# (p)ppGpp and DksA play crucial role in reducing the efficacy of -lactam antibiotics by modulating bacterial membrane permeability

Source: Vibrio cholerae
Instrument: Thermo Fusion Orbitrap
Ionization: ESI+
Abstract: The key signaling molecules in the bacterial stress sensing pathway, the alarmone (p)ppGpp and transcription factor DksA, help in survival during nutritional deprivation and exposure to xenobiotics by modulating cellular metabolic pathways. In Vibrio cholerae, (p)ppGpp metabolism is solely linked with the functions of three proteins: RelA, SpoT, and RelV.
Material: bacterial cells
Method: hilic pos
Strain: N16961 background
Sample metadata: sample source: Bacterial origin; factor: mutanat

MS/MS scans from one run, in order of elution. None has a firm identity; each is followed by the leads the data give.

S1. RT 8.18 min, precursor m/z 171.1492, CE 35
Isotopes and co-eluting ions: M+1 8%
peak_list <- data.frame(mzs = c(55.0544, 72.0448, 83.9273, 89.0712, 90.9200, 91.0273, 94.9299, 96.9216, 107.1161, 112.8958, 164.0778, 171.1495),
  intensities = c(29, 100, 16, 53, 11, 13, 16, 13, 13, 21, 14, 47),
  ion = c("C4H7+ (loss of C5H12N2O)", "C3H6NO+ (loss of C6H13N)", NA, "C3H9N2O+ (loss of C6H10)", NA, NA, NA, NA, NA, NA, NA, "C9H19N2O+ (precursor)"))
Interpretation: C9H19N2O+; most likely C9H18N2O as [M+H]+. No structure assigned. This scan alone may not settle the call. (p = 0.89).
Chance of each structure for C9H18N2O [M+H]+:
- 3-Cyclohexyl-1,1-dimethylurea, CN(C)C(=O)NC1CCCCC1 (0.35)
- something else (0.65)

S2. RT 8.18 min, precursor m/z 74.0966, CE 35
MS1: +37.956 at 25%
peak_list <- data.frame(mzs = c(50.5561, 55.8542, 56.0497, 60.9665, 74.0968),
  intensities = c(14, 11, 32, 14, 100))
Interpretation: Composition C4H12N+; not identified further. This scan alone may not settle the call.

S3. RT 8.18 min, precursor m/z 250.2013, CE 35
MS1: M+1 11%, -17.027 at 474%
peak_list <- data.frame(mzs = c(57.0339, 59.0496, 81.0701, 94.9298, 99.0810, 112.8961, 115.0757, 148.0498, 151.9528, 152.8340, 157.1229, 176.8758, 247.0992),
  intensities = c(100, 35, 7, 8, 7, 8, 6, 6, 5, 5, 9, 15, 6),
  ion = c("C3H5O+ (loss of C9H23NO3)", "C3H7O+ (loss of C9H21NO3)", "C6H9+ (loss of C6H19NO4)", NA, "C6H11O+ (loss of C6H17NO3)", NA, "C6H11O2+ (loss of C6H17NO2)", NA, NA, NA, "C9H17O2+ (loss of C3H11NO2)", NA, NA))
Interpretation: Ion formula probably C12H28NO4+. (p = 0.67).
Chance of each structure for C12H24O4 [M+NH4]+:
- C=CCOCC(C)OCC(C)OCC(C)O (0.31)
- 2-[2-(2-prop-2-enoxypropoxy)propoxy]propan-1-ol, C=CCOC(C)COC(C)COC(C)CO (0.05)
- something else (0.64)
